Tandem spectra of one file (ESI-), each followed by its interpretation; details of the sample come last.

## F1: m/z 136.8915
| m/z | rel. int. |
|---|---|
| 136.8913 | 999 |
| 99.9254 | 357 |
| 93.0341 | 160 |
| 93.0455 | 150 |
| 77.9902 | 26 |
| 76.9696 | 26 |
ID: Reads as inorganic or metal-containing ion. A better scan would help confirm this. Confidence 0.78. Elutes at 1.5 min. Energy setting: 35.

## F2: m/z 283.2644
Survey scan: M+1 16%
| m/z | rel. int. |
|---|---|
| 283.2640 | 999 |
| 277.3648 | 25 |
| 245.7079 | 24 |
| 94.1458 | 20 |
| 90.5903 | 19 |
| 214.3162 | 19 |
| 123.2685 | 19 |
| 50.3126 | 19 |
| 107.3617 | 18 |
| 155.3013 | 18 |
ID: Best ion formula, uncertain: C18H35O2-. A better scan would help confirm this. Elutes at 1.5 min. Energy setting: 35.

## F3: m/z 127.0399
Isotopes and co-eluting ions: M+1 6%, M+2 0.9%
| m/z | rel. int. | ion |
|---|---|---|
| 83.0499 | 999 | C5H7O- |
| 59.0135 | 535 | C2H3O2- |
| 62.1875 | 81 |  |
| 56.5611 | 71 |  |
| 65.6462 | 70 |  |
| 59.9913 | 64 |  |
| 67.3982 | 61 |  |
| 53.2401 | 59 |  |
ID: Ion formula C6H7O3-; adduct and structure open. Confidence 0.94. Elutes at 1.5 min. Energy setting: 35.

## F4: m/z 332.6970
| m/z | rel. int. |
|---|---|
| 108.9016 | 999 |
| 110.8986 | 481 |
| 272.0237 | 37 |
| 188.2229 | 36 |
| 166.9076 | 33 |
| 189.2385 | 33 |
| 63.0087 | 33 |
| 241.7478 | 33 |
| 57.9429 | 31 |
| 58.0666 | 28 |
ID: Reads as inorganic or metal-containing ion. Confidence 0.65. The spectrum may be mixed. Elutes at 1.6 min. Energy setting: 35.

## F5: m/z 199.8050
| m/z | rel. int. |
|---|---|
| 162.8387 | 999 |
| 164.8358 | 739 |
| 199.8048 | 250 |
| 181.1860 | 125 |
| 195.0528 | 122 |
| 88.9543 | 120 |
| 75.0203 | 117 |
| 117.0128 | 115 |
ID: Reads as inorganic or metal-containing ion. Confidence 0.65. Elutes at 1.6 min. Energy setting: 35.

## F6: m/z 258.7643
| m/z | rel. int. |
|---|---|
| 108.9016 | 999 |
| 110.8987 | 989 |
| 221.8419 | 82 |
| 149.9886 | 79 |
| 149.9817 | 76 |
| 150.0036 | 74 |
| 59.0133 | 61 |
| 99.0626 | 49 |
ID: Reads as inorganic or metal-containing ion. Confidence 0.80. Elutes at 1.6 min. Energy setting: 35.

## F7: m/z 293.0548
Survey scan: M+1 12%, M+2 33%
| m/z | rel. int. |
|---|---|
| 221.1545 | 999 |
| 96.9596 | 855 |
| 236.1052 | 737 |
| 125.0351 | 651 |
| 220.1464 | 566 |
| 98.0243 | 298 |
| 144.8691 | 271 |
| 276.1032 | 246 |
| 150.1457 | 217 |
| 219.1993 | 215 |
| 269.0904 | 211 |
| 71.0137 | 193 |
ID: Best ion formula, uncertain: C10H14ClN2O6-. A better scan would help confirm this. Much of the strong signal is not assigned to this ion. Elutes at 1.6 min. Energy setting: 35.

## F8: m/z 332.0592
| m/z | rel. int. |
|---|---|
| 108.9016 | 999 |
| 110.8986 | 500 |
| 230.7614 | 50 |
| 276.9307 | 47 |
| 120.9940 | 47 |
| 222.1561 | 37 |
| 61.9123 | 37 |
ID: Reads as inorganic or metal-containing ion. Confidence 0.65. The spectrum may be mixed. Elutes at 1.6 min. Energy setting: 35.

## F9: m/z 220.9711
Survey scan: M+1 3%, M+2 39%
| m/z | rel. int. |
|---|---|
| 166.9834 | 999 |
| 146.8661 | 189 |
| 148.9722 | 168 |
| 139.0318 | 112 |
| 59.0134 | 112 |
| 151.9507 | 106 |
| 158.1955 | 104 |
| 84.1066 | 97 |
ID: Reads as inorganic or metal-containing ion. Confidence 0.80. Elutes at 1.6 min. Energy setting: 35.

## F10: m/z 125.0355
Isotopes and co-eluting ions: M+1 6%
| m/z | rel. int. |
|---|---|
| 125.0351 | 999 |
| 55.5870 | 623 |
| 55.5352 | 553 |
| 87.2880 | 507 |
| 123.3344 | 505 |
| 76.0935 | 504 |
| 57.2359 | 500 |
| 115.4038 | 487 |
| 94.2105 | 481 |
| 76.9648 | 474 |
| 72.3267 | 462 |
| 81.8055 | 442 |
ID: Best ion formula, uncertain: C5H5N2O2-. A better scan would help confirm this. Much of the strong signal is not assigned to this ion. Elutes at 1.6 min. Energy setting: 35.

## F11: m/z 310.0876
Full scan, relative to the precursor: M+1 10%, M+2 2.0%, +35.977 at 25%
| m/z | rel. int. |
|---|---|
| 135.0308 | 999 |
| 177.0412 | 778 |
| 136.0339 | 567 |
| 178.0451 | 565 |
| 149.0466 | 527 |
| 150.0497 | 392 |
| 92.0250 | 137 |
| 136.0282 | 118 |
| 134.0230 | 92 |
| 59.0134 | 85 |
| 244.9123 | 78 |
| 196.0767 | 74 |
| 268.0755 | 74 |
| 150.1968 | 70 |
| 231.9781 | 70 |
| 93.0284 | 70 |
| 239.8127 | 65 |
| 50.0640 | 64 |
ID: Ion C12H13N4O6-, likely [M-H]- of C12H14N4O6; structure open. What was isolated is the M+1 isotope of that ion. Confidence 0.93. Elutes at 1.6 min. Energy setting: 35.

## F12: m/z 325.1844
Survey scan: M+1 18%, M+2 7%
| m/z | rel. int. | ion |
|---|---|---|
| 325.1839 | 999 | C18H29O3S- (precursor) |
| 183.0118 | 303 | C8H7O3S- |
| 184.0192 | 71 | C8H8O3S-• |
| 134.0468 | 29 |  |
| 61.9878 | 28 |  |
| 237.0971 | 25 |  |
| 141.9089 | 24 |  |
| 71.9428 | 23 |  |
| 117.0061 | 22 |  |
| 177.0098 | 22 |  |
| 76.0064 | 22 |  |
ID: Tentatively Dodecylbenzenesulfonic acid, CCCCCCCCCCCCc1ccc(S(=O)(=O)O)cc1 or a related isomer (C18H30O3S, [M-H]-). Likely class: Benzene and substituted derivatives. A better scan would help confirm this. Confidence 0.52. Elutes at 1.6 min. Energy setting: 35.
Candidates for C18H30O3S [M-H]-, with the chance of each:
  Dodecylbenzenesulfonic acid, CCCCCCCCCCCCc1ccc(S(=O)(=O)O)cc1 0.52
  4-dodecan-3-ylbenzenesulfonic acid, CCCCCCCCCC(CC)c1ccc(S(=O)(=O)O)cc1 0.05
  other 0.43

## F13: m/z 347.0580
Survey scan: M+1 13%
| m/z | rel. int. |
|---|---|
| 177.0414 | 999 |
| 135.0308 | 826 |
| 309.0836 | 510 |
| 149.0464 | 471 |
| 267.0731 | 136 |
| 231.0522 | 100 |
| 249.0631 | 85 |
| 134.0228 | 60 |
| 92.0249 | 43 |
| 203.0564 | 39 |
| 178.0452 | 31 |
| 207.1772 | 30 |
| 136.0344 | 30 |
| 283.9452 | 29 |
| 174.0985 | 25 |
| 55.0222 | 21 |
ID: Ion C12H14ClN4O6-, likely [M+Cl]- of C12H14N4O6; structure open. What was isolated is the M+2 isotope of that ion. Confidence 0.91. Elutes at 1.6 min. Energy setting: 35.

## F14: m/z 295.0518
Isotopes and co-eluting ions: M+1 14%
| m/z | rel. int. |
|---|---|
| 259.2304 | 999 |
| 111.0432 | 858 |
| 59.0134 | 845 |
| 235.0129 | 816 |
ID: Best ion formula, uncertain: C10H14ClN2O6-. What was isolated is the M+2 isotope of that ion. Elutes at 1.6 min. Energy setting: 35.

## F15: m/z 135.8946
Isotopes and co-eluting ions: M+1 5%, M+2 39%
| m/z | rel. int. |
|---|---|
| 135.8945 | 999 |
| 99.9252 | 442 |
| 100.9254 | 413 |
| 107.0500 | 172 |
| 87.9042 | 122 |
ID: Reads as inorganic or metal-containing ion. Confidence 0.65. Elutes at 1.6 min. Energy setting: 35.

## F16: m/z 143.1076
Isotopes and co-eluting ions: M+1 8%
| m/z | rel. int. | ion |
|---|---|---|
| 143.1073 | 999 | C8H15O2- (precursor) |
| 59.0135 | 364 | C2H3O2- |
| 115.9142 | 44 |  |
| 112.4690 | 39 |  |
| 126.2562 | 39 |  |
| 92.4977 | 37 |  |
| 100.8479 | 35 |  |
ID: Ion C8H15O2-, likely [M-H]- of C8H16O2; structure open. A better scan would help confirm this. Confidence 0.73. Elutes at 1.6 min. Energy setting: 35.
Candidates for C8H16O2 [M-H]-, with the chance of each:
  Hexyl acetate, CCCCCCOC(C)=O 0.22
  other 0.78

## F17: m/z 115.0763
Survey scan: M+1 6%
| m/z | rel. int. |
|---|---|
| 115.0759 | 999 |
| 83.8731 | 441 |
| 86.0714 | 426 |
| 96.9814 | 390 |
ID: Best ion formula, uncertain: C6H11O2-. A better scan would help confirm this. Much of the strong signal is not assigned to this ion. Elutes at 1.6 min. Energy setting: 35.

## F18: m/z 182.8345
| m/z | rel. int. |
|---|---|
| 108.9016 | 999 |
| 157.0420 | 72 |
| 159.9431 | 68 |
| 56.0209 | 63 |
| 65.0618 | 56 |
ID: Reads as inorganic or metal-containing ion. Confidence 0.65. Elutes at 1.6 min. Energy setting: 35.

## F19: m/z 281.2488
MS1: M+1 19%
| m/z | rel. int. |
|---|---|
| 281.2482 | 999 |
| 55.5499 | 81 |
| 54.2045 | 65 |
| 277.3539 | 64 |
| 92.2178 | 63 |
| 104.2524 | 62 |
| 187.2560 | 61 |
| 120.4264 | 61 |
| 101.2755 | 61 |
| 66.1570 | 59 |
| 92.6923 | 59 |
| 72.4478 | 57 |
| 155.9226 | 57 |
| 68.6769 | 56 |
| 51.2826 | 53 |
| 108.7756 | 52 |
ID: Best ion formula, uncertain: C18H33O2-. A better scan would help confirm this. Elutes at 1.7 min. Energy setting: 35.

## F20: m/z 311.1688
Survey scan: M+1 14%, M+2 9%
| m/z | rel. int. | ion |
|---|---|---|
| 311.1684 | 999 | C17H27O3S- (precursor) |
| 183.0117 | 439 | C8H7O3S- |
| 184.0197 | 68 | C8H8O3S-• |
| 135.0307 | 49 |  |
| 109.9585 | 44 |  |
| 210.8643 | 41 |  |
| 241.9012 | 38 |  |
| 203.0183 | 37 |  |
| 60.0311 | 33 |  |
ID: Best ion formula, uncertain: C17H27O3S-. Confidence 0.69. Elutes at 1.7 min. Energy setting: 35.
Candidates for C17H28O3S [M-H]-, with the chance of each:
  4-undecan-3-ylbenzenesulfonic acid, CCCCCCCCC(CC)c1ccc(S(=O)(=O)O)cc1 0.22
  C11-LAS, CCCCCCC(CCCC)c1ccc(S(=O)(=O)O)cc1 0.18
  4-undecylbenzenesulfonic acid, CCCCCCCCCCCc1ccc(S(=O)(=O)O)cc1 0.10
  4-undecan-2-ylbenzenesulfonic acid, CCCCCCCCCC(C)c1ccc(S(=O)(=O)O)cc1 0.05
  other 0.45

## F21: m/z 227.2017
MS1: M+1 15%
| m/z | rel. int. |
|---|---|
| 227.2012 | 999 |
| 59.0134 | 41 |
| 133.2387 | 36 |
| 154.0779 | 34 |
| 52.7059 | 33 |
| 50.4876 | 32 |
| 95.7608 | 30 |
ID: Ion formula C14H27O2-; adduct and structure open. A better scan would help confirm this. Elutes at 1.7 min. Energy setting: 35.

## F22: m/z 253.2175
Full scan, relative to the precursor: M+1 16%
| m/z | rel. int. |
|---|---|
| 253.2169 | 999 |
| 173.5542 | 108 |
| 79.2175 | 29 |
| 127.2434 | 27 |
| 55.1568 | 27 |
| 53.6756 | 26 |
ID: Best ion formula, uncertain: C16H29O2-. A better scan would help confirm this. Elutes at 1.7 min. Energy setting: 35.

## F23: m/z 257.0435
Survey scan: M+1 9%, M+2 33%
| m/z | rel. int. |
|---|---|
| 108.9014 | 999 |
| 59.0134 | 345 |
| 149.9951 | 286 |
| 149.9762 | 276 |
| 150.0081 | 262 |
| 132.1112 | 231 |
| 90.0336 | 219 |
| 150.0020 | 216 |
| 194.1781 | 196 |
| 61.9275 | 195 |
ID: Reads as inorganic or metal-containing ion. A better scan would help confirm this. Confidence 0.78. Elutes at 1.8 min. Energy setting: 35.

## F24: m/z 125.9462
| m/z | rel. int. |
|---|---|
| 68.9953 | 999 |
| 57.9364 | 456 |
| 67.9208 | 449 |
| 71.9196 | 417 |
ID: Reads as inorganic or metal-containing ion. Confidence 0.65. Elutes at 1.9 min. Energy setting: 35.

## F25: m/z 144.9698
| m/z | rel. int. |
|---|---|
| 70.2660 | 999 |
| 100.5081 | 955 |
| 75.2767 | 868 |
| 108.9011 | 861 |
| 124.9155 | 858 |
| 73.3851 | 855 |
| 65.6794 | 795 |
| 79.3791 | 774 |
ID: Reads as inorganic or metal-containing ion. A better scan would help confirm this. Confidence 0.76. Elutes at 1.9 min. Energy setting: 35.

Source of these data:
Source: Vibrio cholerae
Acquired on: Thermo Fusion Orbitrap
Sample metadata: material: bacterial cells; strain: N16961 background; method: hilic neg; sample source: Bacterial origin; factor: mutanat
Project: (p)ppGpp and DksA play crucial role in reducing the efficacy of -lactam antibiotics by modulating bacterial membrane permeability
